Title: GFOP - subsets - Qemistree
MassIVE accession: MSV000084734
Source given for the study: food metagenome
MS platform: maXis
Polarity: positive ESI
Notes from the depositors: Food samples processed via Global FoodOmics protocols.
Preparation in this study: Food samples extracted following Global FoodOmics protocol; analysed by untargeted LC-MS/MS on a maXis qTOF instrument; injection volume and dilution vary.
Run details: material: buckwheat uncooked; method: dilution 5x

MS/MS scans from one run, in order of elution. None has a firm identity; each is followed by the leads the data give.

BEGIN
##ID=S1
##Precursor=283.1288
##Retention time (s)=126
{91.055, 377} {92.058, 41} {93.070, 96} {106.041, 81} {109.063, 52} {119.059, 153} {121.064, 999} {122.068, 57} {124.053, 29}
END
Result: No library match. Ranked ion formulas (unconfirmed): C13H19N2O5+, score 0.70. Top candidate: [M+H]+ of C13H18N2O5. Low-mass fragments fit 93.070 C7H9+, 91.055 C7H7+. Possible markers: 91.055 (benzyl or tropylium).

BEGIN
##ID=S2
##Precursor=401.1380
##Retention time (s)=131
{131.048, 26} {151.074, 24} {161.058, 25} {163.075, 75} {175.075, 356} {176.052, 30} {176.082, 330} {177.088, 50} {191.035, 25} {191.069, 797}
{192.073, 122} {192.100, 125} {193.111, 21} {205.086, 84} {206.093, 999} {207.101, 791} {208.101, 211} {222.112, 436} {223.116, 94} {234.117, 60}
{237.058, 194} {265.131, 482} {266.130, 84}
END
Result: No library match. Ranked ion formulas (unconfirmed): C17H25N2O7S+, score 0.13.

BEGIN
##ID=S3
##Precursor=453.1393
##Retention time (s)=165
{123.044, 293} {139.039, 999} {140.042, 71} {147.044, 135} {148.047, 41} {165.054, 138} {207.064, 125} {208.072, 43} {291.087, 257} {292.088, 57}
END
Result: [M+H]+ of C21H24O11; a weak lead is Catechin 7-O-glucopyranoside, OCC1OC(Oc2cc(O)c3c(c2)OC(c2ccc(O)c(O)c2)C(O)C3)C(O)C(O)C1O or something close to it. Class: Flavonoids. Estimated probability 0.53.
Structure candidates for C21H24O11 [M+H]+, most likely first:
  Catechin 7-O-glucopyranoside, OCC1OC(Oc2cc(O)c3c(c2)OC(c2ccc(O)c(O)c2)C(O)C3)C(O)C(O)C1O, p=0.31
  Catechin-5-O-glucoside, OCC1OC(Oc2cc(O)cc3c2CC(O)C(c2ccc(O)c(O)c2)O3)C(O)C(O)C1O, p=0.17
  Catechin 4'-O-glucopyranoside, OCC1OC(Oc2ccc(C3Oc4cc(O)cc(O)c4CC3O)cc2O)C(O)C(O)C1O, p=0.07
  Catechin 3'-glucoside, OCC1OC(Oc2cc(C3Oc4cc(O)cc(O)c4CC3O)ccc2O)C(O)C(O)C1O, p=0.05
  something else, p=0.40

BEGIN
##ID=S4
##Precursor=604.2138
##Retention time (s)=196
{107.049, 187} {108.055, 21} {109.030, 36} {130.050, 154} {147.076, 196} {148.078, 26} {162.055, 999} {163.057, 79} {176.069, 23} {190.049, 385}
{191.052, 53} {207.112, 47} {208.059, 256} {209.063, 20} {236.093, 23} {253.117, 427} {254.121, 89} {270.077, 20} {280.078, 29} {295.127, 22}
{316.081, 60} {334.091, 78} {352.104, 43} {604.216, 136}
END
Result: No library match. Formula: undetermined. Low-mass fragments fit 147.076 C5H11N2O3+, 130.050 C5H8NO3+.

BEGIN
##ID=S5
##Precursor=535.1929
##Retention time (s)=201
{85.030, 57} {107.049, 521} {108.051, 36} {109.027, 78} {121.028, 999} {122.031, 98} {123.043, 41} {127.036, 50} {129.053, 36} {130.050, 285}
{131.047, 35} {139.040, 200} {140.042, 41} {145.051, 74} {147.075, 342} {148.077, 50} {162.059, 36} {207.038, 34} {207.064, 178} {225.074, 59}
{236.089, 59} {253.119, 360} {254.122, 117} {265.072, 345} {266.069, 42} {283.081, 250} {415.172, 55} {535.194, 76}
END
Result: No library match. Ranked ion formulas (unconfirmed): C25H31N2O11+, score 0.12. Low-mass fragments fit 147.075 C5H11N2O3+.

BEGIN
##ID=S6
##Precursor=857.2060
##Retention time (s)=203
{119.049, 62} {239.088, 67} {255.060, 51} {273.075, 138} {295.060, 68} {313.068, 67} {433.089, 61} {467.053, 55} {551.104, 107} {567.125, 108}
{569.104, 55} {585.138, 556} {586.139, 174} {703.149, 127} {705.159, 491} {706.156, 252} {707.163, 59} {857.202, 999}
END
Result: Likely formula C45H38O16 ([M+Na]+, ion C45H38NaO16+). Class: Flavonoids. Estimated probability 0.87.
Structure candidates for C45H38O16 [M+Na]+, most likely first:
  Fisetinidol-(4beta->8)-catechin-(6->4beta)-ent-fisetinidol, Oc1ccc2c(c1)OC(c1ccc(O)c(O)c1)C(O)C2c1c(O)c2c(c(C3c4ccc(O)cc4OC(c4ccc(O)c(O)c4)C3O)c1O)OC(c1ccc(O)c(O)c1)C(O)C2, p=0.18
  Oc1ccc(C2Oc3c(ccc(O)c3O)C(OC3c4cc(C5c6ccc(O)c(O)c6OC(c6ccc(O)cc6)C5O)c(O)c(O)c4OC(c4ccc(O)cc4)C3O)C2O)cc1, p=0.04
  Oc1ccc(C2c3c(c4c(c5c3OC(c3ccc(O)c(O)c3)C(O)C5c3ccc(O)cc3O)OC(c3ccc(O)c(O)c3)C(O)C4)OC(c3ccc(O)c(O)c3)C2O)c(O)c1, p=0.04
  something else, p=0.74

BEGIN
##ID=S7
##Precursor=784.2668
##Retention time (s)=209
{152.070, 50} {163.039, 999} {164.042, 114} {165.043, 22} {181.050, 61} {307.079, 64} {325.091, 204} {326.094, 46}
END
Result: Tentative composition C35H46NO19+. Estimated probability 0.64.

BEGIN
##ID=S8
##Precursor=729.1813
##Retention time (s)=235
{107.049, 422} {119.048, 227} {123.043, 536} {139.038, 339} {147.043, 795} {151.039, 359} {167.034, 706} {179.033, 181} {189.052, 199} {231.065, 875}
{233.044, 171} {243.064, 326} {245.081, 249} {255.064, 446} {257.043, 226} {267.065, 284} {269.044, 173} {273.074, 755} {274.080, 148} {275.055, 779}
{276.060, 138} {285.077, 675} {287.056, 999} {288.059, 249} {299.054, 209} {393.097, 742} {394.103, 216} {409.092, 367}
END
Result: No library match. Ranked ion formulas (unconfirmed): C38H33O15+, score 0.22.

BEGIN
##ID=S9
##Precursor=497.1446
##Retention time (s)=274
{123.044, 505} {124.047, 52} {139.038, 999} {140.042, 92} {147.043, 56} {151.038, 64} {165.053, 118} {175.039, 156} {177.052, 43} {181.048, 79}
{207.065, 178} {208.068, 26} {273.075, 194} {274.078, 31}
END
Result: Tentative composition C26H25O10+. Estimated probability 0.66.
Structure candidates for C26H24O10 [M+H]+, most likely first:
  COc1cc(C=CC(=O)OC2Cc3c(O)cc(O)cc3OC2c2ccc(O)c(O)c2)cc(OC)c1O (in silico), p=0.13
  something else, p=0.87

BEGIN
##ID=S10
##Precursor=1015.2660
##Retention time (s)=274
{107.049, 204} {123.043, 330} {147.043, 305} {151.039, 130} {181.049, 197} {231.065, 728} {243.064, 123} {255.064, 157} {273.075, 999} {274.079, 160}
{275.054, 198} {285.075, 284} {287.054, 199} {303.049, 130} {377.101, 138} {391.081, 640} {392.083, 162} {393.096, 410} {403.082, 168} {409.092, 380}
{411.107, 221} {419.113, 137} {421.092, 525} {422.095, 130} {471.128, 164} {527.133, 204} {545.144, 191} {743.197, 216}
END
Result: Tentative composition C54H47O20+. Estimated probability 0.69.

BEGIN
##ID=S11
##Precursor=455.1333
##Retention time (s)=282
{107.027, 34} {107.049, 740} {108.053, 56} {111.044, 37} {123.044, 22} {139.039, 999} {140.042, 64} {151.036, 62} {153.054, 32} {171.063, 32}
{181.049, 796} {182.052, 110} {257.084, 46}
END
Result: Likely formula C24H22O9 ([M+H]+, ion C24H23O9+). Estimated probability 0.85.

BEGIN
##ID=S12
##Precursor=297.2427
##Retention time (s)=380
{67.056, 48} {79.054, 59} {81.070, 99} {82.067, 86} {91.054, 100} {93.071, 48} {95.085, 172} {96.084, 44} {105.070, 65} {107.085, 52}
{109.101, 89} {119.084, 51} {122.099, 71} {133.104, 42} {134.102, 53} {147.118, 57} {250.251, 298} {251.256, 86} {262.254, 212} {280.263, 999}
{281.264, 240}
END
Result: Composition C18H33O3+; not identified further. A better scan would help confirm this. Much of the strong signal is not assigned to this ion.

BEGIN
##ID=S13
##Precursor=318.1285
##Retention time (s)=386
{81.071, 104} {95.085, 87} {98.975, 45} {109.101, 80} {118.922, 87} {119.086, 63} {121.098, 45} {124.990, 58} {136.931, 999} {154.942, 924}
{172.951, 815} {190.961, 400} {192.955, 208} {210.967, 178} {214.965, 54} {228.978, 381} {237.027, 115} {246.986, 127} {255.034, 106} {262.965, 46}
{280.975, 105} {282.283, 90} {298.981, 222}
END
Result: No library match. Formula: undetermined. Low-mass fragments fit 119.086 C9H11+, 109.101 C8H13+, 95.085 C7H11+.

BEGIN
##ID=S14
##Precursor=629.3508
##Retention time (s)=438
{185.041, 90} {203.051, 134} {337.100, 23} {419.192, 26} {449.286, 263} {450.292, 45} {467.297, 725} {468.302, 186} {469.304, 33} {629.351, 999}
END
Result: [M+Na]+ of C30H54O12; a weak lead is CCCCCCCCC=CCCCCCCCC(=O)OCC1OC(OC2(CO)OC(CO)C(O)C2O)C(O)C(O)C1O or something close to it. Estimated probability 0.52.
Structure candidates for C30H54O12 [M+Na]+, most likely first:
  CCCCCCCCC=CCCCCCCCC(=O)OCC1OC(CO)(OC2OC(CO)C(O)C(O)C2O)C(O)C1O, p=0.12
  CCCCCCCCC=CCCCCCCCC(=O)OCC1OC(OC2OC(CO)C(O)C(O)C2O)C(O)C(O)C1O, p=0.06
  CCCCCCCCC=CCCCCCCCC(=O)OC1C(O)C(CO)OC1(CO)OC1OC(CO)C(O)C(O)C1O, p=0.06
  CCCCCCCCC=CCCCCCCCC(=O)OCC1OC(OC2(CO)OC(CO)C(O)C2O)C(O)C(O)C1O, p=0.06
  CCCCCCCCC=CCCCCCCCC(=O)OCC1(OC2OC(CO)C(O)C(O)C2O)OC(CO)C(O)C1O, p=0.04
  something else, p=0.66

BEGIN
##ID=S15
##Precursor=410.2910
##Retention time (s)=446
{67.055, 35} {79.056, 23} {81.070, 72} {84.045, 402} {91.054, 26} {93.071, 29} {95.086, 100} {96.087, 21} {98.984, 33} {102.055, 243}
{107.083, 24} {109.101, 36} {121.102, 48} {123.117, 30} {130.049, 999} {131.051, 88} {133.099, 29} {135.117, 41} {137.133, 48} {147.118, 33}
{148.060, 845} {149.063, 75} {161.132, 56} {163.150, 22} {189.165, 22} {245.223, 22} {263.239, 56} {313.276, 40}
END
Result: Likely formula C23H39NO5 ([M+H]+, ion C23H40NO5+). Class: Carboxylic acids and derivatives. Estimated probability 0.98.

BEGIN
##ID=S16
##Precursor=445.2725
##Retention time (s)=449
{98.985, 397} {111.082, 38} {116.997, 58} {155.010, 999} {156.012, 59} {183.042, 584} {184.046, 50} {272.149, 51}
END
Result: Tentative composition C23H42O6P+. This ion alone may not settle the call. Estimated probability 0.77.

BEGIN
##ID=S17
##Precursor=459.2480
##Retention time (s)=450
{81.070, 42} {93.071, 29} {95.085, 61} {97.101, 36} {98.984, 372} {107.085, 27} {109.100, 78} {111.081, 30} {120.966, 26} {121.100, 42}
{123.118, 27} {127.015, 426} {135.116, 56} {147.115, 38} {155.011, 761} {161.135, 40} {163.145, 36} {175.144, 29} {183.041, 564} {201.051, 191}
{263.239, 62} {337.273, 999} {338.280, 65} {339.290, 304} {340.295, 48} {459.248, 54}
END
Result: Likely formula C21H41O7P ([M+Na]+, ion C21H41NaO7P+). Class: Glycerophospholipids. A better scan would help confirm this. Estimated probability 0.93.

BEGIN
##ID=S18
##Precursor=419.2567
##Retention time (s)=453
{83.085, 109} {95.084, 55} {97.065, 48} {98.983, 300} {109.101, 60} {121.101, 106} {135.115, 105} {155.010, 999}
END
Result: Tentative composition C21H40O6P+. Class: Glycerophospholipids. A better scan would help confirm this. Estimated probability 0.89.

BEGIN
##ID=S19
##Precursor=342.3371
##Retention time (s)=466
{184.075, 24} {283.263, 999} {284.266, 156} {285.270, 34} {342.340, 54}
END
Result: [M]+ of C21H44NO2; a weak lead is hexadecanoylcholine, CCCCCCCCCCCCCCCC(=O)OCC[N+](C)(C)C or something close to it. Estimated probability 0.52.
Structure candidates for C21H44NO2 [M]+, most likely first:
  hexadecanoylcholine, CCCCCCCCCCCCCCCC(=O)OCC[N+](C)(C)C, p=0.43
  something else, p=0.57
